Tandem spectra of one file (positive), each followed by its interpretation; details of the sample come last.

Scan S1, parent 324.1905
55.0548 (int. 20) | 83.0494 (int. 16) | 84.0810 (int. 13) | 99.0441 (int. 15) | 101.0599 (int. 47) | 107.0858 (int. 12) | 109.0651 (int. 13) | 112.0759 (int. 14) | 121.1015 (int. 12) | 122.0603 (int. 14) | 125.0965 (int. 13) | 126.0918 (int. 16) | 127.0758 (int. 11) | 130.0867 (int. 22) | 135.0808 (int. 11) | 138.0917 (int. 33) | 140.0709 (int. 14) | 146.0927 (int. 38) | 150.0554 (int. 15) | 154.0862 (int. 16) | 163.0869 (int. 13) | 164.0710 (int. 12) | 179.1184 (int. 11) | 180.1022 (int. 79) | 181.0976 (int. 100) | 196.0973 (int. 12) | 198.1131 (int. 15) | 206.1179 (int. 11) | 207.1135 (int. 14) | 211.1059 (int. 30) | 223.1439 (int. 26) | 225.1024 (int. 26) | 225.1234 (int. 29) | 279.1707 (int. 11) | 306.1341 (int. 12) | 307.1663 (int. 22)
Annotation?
Low-mass fragments fit 154.0862 C8H12NO2+, 146.0927 C5H12N3O2+, 140.0709 C7H10NO2+, 138.0917 C8H12NO+, 135.0808 C9H11O+, 130.0867 C6H12NO2+, 127.0758 C7H11O2+, 126.0918 C7H12NO+, 125.0965 C8H13O+, 122.0603 C7H8NO+, 121.1015 C9H13+, 112.0759 C6H10NO+, 109.0651 C7H9O+, 107.0858 C8H11+, 101.0599 C5H9O2+, 99.0441 C5H7O2+, 84.0810 C5H10N+, 83.0494 C5H7O+, 55.0548 C4H7+. Ranked ion formulas (unconfirmed): C14H27N3NaO4+ (91% of fragment height). RT = 2.6 min

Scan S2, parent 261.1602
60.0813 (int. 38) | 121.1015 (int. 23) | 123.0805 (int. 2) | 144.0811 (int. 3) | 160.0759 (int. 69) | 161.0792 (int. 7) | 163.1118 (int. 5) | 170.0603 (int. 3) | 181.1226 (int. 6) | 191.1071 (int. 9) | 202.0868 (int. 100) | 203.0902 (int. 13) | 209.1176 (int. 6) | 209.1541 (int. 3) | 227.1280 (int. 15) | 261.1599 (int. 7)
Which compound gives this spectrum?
[M]+ of C15H21N2O2, probably COC(=O)C(Cc1c[nH]c2ccccc12)[N+](C)(C)C. (p = 0.70). RT = 2.6 min.
Chance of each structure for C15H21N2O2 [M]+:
- 70% COC(=O)C(Cc1c[nH]c2ccccc12)[N+](C)(C)C
- 30% none of these
Fragment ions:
- m/z 60.0813 C3H10N+ protonated trimethylamine
- m/z 121.1015 C9H13+
- m/z 160.0759 C10H10NO+
- m/z 163.1118 C11H15O+
- m/z 181.1226 C11H17O2+
- m/z 191.1071 C12H15O2+
- m/z 202.0868 C12H12NO2+ (*C(Cc1c[nH]c2ccccc12)C(=O)OC)
- m/z 261.1599 C15H21N2O2+ precursor

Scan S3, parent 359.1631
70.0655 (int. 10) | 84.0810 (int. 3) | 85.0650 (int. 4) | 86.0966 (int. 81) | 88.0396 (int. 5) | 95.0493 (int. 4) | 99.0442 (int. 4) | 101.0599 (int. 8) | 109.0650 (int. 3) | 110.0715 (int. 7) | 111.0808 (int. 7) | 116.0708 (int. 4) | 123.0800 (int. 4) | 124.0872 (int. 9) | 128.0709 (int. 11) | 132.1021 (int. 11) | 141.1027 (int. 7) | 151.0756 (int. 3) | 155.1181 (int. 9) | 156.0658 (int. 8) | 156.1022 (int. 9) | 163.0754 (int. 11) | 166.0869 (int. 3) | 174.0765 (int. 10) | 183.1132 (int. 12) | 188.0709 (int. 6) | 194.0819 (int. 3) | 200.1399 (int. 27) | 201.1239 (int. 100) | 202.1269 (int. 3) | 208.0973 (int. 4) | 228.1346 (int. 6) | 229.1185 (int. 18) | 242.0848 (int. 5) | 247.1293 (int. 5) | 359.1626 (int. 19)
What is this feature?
Low-mass fragments fit 174.0765 C7H12NO4+, 156.1022 C8H14NO2+, 156.0658 C7H10NO3+, 155.1181 C8H15N2O+, 141.1027 C7H13N2O+, 132.1021 C6H14NO2+, 128.0709 C6H10NO2+, 124.0872 C6H10N3+, 111.0808 C7H11O+, 110.0715 C5H8N3+, 101.0599 C5H9O2+, 86.0966 C5H12N+, 70.0655 C4H8N+. Commonly read as 86.0966 (leucine or isoleucine immonium), though other structures fit. RT = 2.6 min

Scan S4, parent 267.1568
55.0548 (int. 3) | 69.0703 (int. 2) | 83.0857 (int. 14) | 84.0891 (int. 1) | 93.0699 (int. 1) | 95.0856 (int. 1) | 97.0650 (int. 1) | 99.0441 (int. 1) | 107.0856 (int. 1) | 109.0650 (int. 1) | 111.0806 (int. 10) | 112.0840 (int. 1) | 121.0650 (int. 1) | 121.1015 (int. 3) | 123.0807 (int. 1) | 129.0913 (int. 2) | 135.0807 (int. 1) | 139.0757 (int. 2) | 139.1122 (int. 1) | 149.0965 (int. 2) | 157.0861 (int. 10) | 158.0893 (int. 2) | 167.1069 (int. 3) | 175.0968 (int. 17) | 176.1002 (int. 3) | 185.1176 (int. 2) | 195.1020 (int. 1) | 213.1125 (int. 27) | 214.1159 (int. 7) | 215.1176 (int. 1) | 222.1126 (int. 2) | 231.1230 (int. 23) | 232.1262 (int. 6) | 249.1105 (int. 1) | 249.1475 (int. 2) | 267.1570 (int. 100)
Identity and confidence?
Likely formula C13H24O4 ([M+Na]+, ion C13H24NaO4+). RT = 2.6 min

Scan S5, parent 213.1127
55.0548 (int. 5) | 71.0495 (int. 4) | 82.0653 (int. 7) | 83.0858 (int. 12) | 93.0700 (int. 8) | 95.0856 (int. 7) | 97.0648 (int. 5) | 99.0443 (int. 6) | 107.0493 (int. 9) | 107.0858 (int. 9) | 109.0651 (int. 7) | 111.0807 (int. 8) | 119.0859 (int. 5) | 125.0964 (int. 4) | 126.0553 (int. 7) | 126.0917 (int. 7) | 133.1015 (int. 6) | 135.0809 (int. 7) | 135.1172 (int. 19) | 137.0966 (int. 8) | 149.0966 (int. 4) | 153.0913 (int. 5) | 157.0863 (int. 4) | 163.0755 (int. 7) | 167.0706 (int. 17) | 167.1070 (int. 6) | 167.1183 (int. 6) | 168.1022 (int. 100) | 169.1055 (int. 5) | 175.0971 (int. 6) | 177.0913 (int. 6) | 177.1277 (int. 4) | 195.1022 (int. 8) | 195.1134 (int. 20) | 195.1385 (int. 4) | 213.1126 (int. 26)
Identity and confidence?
Likely formula C11H16O4 ([M+H]+, ion C11H17O4+). Much of the strong signal is not assigned to this ion. RT = 2.6 min

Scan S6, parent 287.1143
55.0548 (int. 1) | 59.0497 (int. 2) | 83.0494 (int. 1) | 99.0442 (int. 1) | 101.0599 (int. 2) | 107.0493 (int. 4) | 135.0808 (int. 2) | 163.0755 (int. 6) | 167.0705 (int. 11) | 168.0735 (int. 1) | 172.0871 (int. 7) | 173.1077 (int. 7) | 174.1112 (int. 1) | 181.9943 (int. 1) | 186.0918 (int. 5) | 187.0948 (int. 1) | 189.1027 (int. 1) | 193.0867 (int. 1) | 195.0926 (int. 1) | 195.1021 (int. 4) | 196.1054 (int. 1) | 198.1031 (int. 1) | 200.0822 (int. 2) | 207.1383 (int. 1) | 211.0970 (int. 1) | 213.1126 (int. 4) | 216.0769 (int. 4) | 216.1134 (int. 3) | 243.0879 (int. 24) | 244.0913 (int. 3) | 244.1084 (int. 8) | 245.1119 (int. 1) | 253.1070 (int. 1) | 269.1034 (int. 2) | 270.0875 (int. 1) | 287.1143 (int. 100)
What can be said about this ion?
[M+H]+ of C14H14N4O3; best candidate, uncertain: 10-(2-hydroxyethyl)-7,8-dimethylbenzo[g]pteridine-2,4-dione, Cc1cc2nc3c(=O)[nH]c(=O)nc-3n(CCO)c2cc1C. Class: Pteridines and derivatives. (p = 0.55). RT = 2.6 min.
Chance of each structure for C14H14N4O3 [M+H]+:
- 55% 10-(2-hydroxyethyl)-7,8-dimethylbenzo[g]pteridine-2,4-dione, Cc1cc2nc3c(=O)[nH]c(=O)nc-3n(CCO)c2cc1C
- 3% Cc1cc2nc3nc(O)n(CCO)c(=O)c3nc2cc1C (in silico)
- 42% none of these
Fragment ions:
- m/z 55.0548 C4H7+
- m/z 59.0497 C3H7O+
- m/z 101.0599 C5H9O2+
- m/z 107.0493 C7H7O+
- m/z 135.0808 C9H11O+
- m/z 163.0755 C10H11O2+
- m/z 167.0705 C9H11O3+
- m/z 172.0871 C10H10N3+
- m/z 173.1077 C11H13N2+
- m/z 186.0918 C12H12NO+
- m/z 189.1027 C11H13N2O+
- m/z 198.1031 C12H12N3+
- m/z 200.0822 C11H10N3O+
- m/z 216.0769 C11H10N3O2+
- m/z 216.1134 C12H14N3O+
- m/z 243.0879 C12H11N4O2+
- m/z 244.1084 C13H14N3O2+
- m/z 269.1034 C14H13N4O2+
- m/z 270.0875 C14H12N3O3+
- m/z 287.1143 C14H15N4O3+ precursor

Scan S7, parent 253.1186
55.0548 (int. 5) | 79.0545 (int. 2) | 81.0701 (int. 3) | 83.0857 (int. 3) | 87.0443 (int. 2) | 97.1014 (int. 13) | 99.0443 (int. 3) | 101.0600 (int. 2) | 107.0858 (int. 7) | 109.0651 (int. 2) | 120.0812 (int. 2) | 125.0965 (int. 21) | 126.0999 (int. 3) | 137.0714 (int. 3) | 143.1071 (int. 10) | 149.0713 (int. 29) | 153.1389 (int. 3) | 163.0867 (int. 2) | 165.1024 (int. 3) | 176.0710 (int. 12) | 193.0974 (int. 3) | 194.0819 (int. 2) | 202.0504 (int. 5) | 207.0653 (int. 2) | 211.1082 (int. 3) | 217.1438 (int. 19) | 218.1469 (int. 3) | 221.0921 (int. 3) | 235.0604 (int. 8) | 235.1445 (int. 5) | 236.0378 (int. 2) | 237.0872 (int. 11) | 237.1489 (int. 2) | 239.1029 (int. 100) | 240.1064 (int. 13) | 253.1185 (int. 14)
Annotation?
Likely formula C12H16N2O4 ([M+H]+, ion C12H17N2O4+). (p = 0.79). RT = 2.6 min.
Fragment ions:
- m/z 55.0548 C4H7+
- m/z 97.1014 C7H13+
- m/z 107.0858 C8H11+
- m/z 125.0965 C8H13O+
- m/z 143.1071 C8H15O2+
- m/z 149.0713 C8H9N2O+
- m/z 176.0710 C10H10NO2+
- m/z 237.0872 C11H13N2O4+
- m/z 239.1029 C11H15N2O4+
- m/z 253.1185 C12H17N2O4+ precursor

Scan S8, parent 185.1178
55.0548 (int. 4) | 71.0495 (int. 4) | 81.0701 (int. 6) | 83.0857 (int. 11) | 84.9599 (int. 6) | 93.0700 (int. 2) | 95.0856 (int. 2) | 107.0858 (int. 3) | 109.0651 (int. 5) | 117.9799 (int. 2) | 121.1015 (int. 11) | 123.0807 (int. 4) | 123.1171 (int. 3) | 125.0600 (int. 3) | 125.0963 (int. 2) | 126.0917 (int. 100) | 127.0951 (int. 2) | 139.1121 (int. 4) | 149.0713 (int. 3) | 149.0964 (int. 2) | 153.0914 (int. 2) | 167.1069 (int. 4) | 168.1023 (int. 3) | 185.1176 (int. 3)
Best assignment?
Likely formula C10H16O3 ([M+H]+, ion C10H17O3+). Much of the strong signal is not assigned to this ion. RT = 2.6 min

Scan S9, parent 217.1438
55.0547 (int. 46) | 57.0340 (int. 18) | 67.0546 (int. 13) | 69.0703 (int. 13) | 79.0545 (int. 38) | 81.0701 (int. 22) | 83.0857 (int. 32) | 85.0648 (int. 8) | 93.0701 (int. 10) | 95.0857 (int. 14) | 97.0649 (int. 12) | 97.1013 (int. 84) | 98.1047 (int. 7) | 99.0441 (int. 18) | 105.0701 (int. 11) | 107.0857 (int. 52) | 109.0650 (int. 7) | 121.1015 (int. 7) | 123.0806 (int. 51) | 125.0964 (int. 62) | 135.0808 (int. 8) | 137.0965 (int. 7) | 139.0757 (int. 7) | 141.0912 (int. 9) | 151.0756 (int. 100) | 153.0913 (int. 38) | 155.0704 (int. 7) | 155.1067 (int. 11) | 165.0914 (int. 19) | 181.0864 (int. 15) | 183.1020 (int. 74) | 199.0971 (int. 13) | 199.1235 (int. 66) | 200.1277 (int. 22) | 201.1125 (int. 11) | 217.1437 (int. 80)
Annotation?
Tentatively the lipid MG 8:1 (C11H20O4, [M+H]+). (p = 0.55). RT = 2.6 min.
Fragment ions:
- m/z 55.0547 C4H7+
- m/z 57.0340 C3H5O+
- m/z 67.0546 C5H7+
- m/z 69.0703 C5H9+
- m/z 79.0545 C6H7+
- m/z 81.0701 C6H9+
- m/z 83.0857 C6H11+
- m/z 85.0648 C5H9O+
- m/z 93.0701 C7H9+
- m/z 95.0857 C7H11+
- m/z 97.0649 C6H9O+
- m/z 97.1013 C7H13+
- m/z 99.0441 C5H7O2+
- m/z 105.0701 C8H9+
- m/z 107.0857 C8H11+
- m/z 109.0650 C7H9O+
- m/z 121.1015 C9H13+
- m/z 123.0806 C8H11O+
- m/z 125.0964 C8H13O+
- m/z 135.0808 C9H11O+
- m/z 137.0965 C9H13O+
- m/z 139.0757 C8H11O2+
- m/z 141.0912 C8H13O2+
- m/z 151.0756 C9H11O2+
- m/z 153.0913 C9H13O2+
- m/z 155.0704 C8H11O3+
- m/z 155.1067 C9H15O2+
- m/z 165.0914 C10H13O2+
- m/z 183.1020 C10H15O3+
- m/z 201.1125 C10H17O4+
- m/z 217.1437 C11H21O4+ precursor

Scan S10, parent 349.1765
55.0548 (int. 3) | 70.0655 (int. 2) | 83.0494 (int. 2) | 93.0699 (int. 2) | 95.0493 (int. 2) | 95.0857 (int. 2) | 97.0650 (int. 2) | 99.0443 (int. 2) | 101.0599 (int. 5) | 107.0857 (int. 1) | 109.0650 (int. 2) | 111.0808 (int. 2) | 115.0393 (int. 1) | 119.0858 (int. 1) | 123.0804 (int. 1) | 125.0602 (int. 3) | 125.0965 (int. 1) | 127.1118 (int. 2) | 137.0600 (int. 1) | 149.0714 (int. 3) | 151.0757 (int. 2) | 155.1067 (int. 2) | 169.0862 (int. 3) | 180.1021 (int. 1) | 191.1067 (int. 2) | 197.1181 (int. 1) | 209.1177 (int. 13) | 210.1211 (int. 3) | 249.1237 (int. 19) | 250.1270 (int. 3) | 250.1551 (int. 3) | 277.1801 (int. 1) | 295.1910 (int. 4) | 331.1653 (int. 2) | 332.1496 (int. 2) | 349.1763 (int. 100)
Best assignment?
Ion formula probably C18H25N2O5+. This scan alone may not settle the call. (p = 0.78). RT = 2.7 min.
Fragment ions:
- m/z 55.0548 C4H7+
- m/z 70.0655 C4H8N+
- m/z 83.0494 C5H7O+
- m/z 93.0699 C7H9+
- m/z 95.0493 C6H7O+
- m/z 95.0857 C7H11+
- m/z 97.0650 C6H9O+
- m/z 99.0443 C5H7O2+
- m/z 101.0599 C5H9O2+
- m/z 107.0857 C8H11+
- m/z 109.0650 C7H9O+
- m/z 111.0808 C7H11O+
- m/z 115.0393 C5H7O3+
- m/z 119.0858 C9H11+
- m/z 123.0804 C8H11O+
- m/z 125.0602 C7H9O2+
- m/z 125.0965 C8H13O+
- m/z 127.1118 C8H15O+
- m/z 137.0600 C8H9O2+
- m/z 149.0714 C8H9N2O+
- m/z 151.0757 C9H11O2+
- m/z 155.1067 C9H15O2+
- m/z 169.0862 C9H13O3+
- m/z 180.1021 C10H14NO2+
- m/z 191.1067 C12H15O2+
- m/z 197.1181 C11H17O3+
- m/z 209.1177 C12H17O3+
- m/z 249.1237 C13H17N2O3+
- m/z 277.1801 C17H25O3+
- m/z 331.1653 C18H23N2O4+
- m/z 332.1496 C18H22NO5+
- m/z 349.1763 C18H25N2O5+ precursor

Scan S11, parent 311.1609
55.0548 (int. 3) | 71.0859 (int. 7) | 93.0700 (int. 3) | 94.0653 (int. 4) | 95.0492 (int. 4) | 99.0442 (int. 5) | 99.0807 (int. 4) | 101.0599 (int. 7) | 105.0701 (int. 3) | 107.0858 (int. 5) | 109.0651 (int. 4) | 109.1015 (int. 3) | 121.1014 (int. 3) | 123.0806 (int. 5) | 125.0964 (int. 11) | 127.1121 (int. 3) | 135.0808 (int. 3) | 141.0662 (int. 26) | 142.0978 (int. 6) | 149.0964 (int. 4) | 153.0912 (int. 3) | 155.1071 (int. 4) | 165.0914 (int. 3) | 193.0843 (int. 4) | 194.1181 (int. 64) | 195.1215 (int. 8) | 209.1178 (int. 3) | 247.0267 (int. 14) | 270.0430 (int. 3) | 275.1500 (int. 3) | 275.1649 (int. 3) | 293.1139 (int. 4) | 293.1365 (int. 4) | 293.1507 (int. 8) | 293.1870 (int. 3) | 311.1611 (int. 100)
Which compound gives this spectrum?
Losses from the precursor: H2O to 293.1507. Low-mass fragments fit 155.1071 C9H15O2+, 149.0964 C10H13O+, 142.0978 C6H12N3O+, 141.0662 C6H9N2O2+, 135.0808 C9H11O+, 127.1121 C8H15O+, 125.0964 C8H13O+, 123.0806 C8H11O+, 109.1015 C8H13+, 109.0651 C7H9O+, 107.0858 C8H11+, 101.0599 C5H9O2+, 99.0807 C6H11O+, 99.0442 C5H7O2+, 95.0492 C6H7O+, 94.0653 C6H8N+, 71.0859 C5H11+, 55.0548 C4H7+. Ranked ion formulas (unconfirmed): C15H23N2O5+ (77% of fragment height). RT = 2.7 min

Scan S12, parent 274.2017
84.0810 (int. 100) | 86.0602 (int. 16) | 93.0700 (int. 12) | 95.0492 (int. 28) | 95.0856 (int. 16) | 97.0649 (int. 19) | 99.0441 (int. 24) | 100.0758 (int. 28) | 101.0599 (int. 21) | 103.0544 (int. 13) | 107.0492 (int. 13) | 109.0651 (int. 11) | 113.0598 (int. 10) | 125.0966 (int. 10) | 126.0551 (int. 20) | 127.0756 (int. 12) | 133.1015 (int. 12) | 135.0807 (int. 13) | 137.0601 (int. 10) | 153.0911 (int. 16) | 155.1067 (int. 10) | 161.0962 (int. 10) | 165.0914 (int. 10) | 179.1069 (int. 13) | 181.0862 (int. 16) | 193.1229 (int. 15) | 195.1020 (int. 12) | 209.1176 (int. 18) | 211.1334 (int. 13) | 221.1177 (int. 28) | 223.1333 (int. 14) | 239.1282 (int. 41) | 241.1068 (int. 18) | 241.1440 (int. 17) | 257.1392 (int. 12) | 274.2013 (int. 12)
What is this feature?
Likely formula C14H27NO4 ([M+H]+, ion C14H28NO4+). (p = 0.76). RT = 2.7 min.
Fragment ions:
- m/z 84.0810 C5H10N+
- m/z 86.0602 C4H8NO+
- m/z 93.0700 C7H9+
- m/z 95.0492 C6H7O+
- m/z 95.0856 C7H11+
- m/z 97.0649 C6H9O+
- m/z 99.0441 C5H7O2+
- m/z 100.0758 C5H10NO+
- m/z 101.0599 C5H9O2+
- m/z 103.0544 C8H7+
- m/z 107.0492 C7H7O+
- m/z 109.0651 C7H9O+
- m/z 113.0598 C6H9O2+
- m/z 125.0966 C8H13O+
- m/z 126.0551 C6H8NO2+
- m/z 127.0756 C7H11O2+
- m/z 133.1015 C10H13+
- m/z 135.0807 C9H11O+
- m/z 137.0601 C8H9O2+
- m/z 155.1067 C9H15O2+
- m/z 161.0962 C11H13O+
- m/z 179.1069 C11H15O2+
- m/z 193.1229 C12H17O2+
- m/z 211.1334 C12H19O3+
- m/z 274.2013 C14H28NO4+ precursor

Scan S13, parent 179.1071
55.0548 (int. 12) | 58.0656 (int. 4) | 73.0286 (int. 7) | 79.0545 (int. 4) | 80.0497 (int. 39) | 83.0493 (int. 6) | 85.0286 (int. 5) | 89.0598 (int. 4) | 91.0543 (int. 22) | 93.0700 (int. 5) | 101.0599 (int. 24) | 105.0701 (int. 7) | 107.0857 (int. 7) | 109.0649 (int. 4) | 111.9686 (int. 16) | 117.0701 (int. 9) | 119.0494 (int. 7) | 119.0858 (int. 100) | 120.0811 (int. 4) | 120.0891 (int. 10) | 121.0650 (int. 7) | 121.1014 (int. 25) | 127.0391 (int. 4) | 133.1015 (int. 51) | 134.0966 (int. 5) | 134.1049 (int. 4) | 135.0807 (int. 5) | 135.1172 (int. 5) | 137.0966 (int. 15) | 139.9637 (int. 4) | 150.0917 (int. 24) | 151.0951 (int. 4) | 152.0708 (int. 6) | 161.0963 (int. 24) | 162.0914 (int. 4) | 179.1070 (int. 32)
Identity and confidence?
Likely formula C11H14O2 ([M+H]+, ion C11H15O2+). (p = 0.78). RT = 2.7 min.
Fragment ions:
- m/z 55.0548 C4H7+
- m/z 73.0286 C3H5O2+
- m/z 79.0545 C6H7+
- m/z 83.0493 C5H7O+
- m/z 85.0286 C4H5O2+
- m/z 91.0543 C7H7+
- m/z 93.0700 C7H9+
- m/z 101.0599 C5H9O2+
- m/z 105.0701 C8H9+
- m/z 107.0857 C8H11+
- m/z 109.0649 C7H9O+
- m/z 117.0701 C9H9+
- m/z 119.0494 C8H7O+
- m/z 119.0858 C9H11+
- m/z 121.0650 C8H9O+
- m/z 121.1014 C9H13+
- m/z 133.1015 C10H13+
- m/z 135.0807 C9H11O+
- m/z 135.1172 C10H15+
- m/z 137.0966 C9H13O+
- m/z 161.0963 C11H13O+
- m/z 179.1070 C11H15O2+ precursor

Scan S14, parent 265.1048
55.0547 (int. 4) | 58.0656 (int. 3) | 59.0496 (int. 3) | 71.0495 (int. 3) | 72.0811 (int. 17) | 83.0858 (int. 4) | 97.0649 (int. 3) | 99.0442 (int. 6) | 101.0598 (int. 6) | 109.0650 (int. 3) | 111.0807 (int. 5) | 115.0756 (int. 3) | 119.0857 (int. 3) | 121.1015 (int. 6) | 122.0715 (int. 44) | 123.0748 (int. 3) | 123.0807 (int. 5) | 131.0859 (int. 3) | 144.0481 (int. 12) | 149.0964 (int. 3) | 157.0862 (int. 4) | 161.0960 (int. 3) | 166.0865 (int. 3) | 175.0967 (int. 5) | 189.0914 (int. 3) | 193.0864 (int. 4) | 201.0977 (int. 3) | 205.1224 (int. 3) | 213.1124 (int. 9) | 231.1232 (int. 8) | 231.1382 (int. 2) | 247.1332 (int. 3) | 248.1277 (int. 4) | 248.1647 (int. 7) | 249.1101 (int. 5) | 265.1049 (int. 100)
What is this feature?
Ion formula probably C12H18NaO5+. This scan alone may not settle the call. RT = 2.7 min

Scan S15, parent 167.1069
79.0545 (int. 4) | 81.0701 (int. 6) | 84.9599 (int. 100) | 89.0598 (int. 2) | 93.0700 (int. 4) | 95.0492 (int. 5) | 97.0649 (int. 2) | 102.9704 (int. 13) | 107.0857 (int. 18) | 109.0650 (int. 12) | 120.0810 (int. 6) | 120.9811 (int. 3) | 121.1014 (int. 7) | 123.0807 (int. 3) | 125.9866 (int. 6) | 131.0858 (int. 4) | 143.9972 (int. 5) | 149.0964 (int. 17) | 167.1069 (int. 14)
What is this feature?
Likely formula C10H14O2 ([M+H]+, ion C10H15O2+). Much of the strong signal is not assigned to this ion. RT = 2.7 min

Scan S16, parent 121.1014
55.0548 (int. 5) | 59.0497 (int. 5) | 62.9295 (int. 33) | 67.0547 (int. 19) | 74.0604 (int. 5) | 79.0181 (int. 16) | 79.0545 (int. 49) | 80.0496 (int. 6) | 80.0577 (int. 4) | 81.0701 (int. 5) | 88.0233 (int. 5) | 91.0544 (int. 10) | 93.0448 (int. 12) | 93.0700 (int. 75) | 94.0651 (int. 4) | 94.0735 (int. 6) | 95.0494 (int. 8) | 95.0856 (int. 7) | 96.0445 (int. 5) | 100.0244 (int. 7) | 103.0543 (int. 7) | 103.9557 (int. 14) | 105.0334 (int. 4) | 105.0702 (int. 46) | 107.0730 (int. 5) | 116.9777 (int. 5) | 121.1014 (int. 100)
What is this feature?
The ion is C9H13+. This scan alone may not settle the call. (p = 0.98). RT = 2.7 min.
Fragment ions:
- m/z 55.0548 C4H7+
- m/z 67.0547 C5H7+
- m/z 79.0545 C6H7+
- m/z 81.0701 C6H9+
- m/z 91.0544 C7H7+
- m/z 93.0700 C7H9+
- m/z 95.0856 C7H11+
- m/z 105.0702 C8H9+
- m/z 121.1014 C9H13+ precursor

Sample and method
Species: Homo sapiens
Instrument: Q Exactive
Study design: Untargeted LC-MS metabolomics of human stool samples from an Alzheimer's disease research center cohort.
Material: stool
Project: U19 Stanford ADRC Samples
